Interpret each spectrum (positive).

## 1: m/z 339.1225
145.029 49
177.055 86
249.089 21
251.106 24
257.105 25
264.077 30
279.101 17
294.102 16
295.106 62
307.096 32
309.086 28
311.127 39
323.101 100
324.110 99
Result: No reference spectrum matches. Formula: undetermined. Neutral losses: CO to 311.127, CH4O to 307.096, CH3NO to 294.102, C2H4O2 to 279.101. CE 27.5.

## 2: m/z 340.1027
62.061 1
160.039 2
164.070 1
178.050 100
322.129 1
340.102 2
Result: C15H18NO8+; most likely C15H17NO8 as [M+H]+. No structure assigned. (p = 0.77). CE 27.5.
Peak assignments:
178.050: C9H8NO3+
340.102: precursor
Possible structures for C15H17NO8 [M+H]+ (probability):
O=C(OCC1OC(O)C(O)C(O)C1O)c1c[nH]c2cc(O)ccc12: 28%
O=C(O)c1[nH]c2ccccc2c1OC1OC(CO)C(O)C(O)C1O: 9%
not listed: 63%

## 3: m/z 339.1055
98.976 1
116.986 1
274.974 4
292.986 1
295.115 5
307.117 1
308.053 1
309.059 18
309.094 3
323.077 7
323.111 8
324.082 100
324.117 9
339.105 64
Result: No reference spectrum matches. Tentative formulas, best first: C14H20NaO8+ (62% of fragment height); C20H19O3S+ (62% of fragment height). CE 27.5.

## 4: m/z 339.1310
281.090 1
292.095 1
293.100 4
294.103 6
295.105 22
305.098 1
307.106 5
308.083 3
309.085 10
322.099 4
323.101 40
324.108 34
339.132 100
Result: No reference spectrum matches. Tentative formulas, best first: C17H18F3N2O2+ (73% of fragment height). Top candidate: [M+H]+ of C17H17F3N2O2. Under C17H18F3N2O2+: fragment formulas: 323.101 C16H14F3N2O2+, 309.085 C15H12F3N2O2+, 307.106 C16H14F3N2O+, 295.105 C15H14F3N2O+. Neutral losses: CH4O to 307.106. CE 27.5.

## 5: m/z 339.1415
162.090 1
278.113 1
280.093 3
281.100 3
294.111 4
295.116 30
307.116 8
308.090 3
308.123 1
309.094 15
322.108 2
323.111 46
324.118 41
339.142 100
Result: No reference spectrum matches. Tentative formulas, best first: C15H24NaO7+ (74% of fragment height); C21H23O2S+ (74% of fragment height). Top candidate: [M+Na]+ of C15H24O7. Under C15H24NaO7+: main product ions: 323.111 C14H20NaO7+, 309.094 C13H18NaO7+, 307.116 C14H20NaO6+, 295.116 C13H20NaO6+, 281.100 C12H18NaO6+. Neutral losses: CH4O to 307.116. CE 27.5.

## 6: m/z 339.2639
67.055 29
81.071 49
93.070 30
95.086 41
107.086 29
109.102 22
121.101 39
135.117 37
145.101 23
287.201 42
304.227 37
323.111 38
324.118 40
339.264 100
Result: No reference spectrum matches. Tentative formulas, best first: C19H35N2O3+ (65% of fragment height). Top candidate: [M+H]+ of C19H34N2O3. Under C19H35N2O3+: assigned ions: 304.227 C19H30NO2+, 145.101 C11H13+, 135.117 C10H15+, 121.101 C9H13+, 109.102 C8H13+, 107.086 C8H11+, 95.086 C7H11+, 93.070 C7H9+, 81.071 C6H9+, 67.055 C5H7+. Neutral losses: H2O + NH3 to 304.227. CE 27.5.

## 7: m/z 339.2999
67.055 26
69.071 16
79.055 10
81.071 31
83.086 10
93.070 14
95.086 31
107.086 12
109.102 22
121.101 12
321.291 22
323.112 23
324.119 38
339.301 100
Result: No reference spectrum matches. Formula: undetermined. Neutral losses: H2O to 321.291. Fragments with one fitting formula: 121.101 C9H13+, 109.102 C8H13+, 107.086 C8H11+, 95.086 C7H11+, 93.070 C7H9+, 83.086 C6H11+, 69.071 C5H9+. CE 27.5.

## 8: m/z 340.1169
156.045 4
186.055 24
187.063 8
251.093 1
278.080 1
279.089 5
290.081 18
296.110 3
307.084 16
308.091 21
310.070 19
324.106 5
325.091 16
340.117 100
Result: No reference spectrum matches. Tentative formulas, best first: C19H18NO5+ (72% of fragment height). Neutral losses: CH4O to 308.091. CE 27.5.

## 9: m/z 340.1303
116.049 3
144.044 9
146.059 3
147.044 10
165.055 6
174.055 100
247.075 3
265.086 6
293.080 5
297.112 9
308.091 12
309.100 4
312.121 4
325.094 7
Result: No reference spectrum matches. Tentative formulas, best first: C18H18N3O4+ (88% of fragment height). CE 27.5.

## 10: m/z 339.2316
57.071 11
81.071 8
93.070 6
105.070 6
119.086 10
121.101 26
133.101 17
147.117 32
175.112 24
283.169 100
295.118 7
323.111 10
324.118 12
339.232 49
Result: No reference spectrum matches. Tentative formulas, best first: C23H31O2+ (68% of fragment height). Under C23H31O2+: fragments: 283.169 C19H23O2+, 175.112 C12H15O+, 147.117 C11H15+, 133.101 C10H13+, 121.101 C9H13+, 119.086 C9H11+, 105.070 C8H9+, 93.070 C7H9+, 81.071 C6H9+, 57.071 C4H9+. Neutral losses: C4H8 to 283.169. CE 27.5.

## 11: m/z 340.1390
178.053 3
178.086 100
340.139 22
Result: Ion formula probably C16H22NO7+. (p = 0.71). CE 27.5.
Peak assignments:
178.086: C10H12NO2+
340.139: precursor

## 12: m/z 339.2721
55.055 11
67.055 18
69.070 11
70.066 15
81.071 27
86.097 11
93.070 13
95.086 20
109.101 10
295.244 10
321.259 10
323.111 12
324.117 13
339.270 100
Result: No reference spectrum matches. Formula: undetermined. Fragments with one fitting formula: 109.101 C8H13+, 95.086 C7H11+, 93.070 C7H9+, 86.097 C5H12N+, 69.070 C5H9+. Commonly read as 86.097 (leucine or isoleucine immonium), though other structures fit. CE 27.5.

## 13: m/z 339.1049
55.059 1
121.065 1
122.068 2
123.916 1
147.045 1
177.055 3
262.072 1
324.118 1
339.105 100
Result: C14H20NaO8+; most likely C14H20O8 as [M+Na]+. No structure assigned. CE 27.5.

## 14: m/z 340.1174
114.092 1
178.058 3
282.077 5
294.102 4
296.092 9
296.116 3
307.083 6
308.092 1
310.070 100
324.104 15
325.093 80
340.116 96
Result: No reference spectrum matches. Tentative formulas, best first: C11H22N3O7S+ (85% of fragment height). CE 27.5.

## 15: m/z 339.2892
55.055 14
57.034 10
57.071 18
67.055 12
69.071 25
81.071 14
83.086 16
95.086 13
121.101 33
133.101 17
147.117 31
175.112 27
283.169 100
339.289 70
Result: Composition C21H39O3+; not identified further. (p = 0.93). CE 27.5.
Peak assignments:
55.055: C4H7+
57.034: C3H5O+
57.071: C4H9+
67.055: C5H7+
69.071: C5H9+
81.071: C6H9+
83.086: C6H11+
95.086: C7H11+
121.101: C9H13+
133.101: C10H13+
147.117: C11H15+
175.112: C12H15O+
339.289: precursor

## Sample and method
Study organism: Coptis chinensis
Acquired on: Q Exactive
Title: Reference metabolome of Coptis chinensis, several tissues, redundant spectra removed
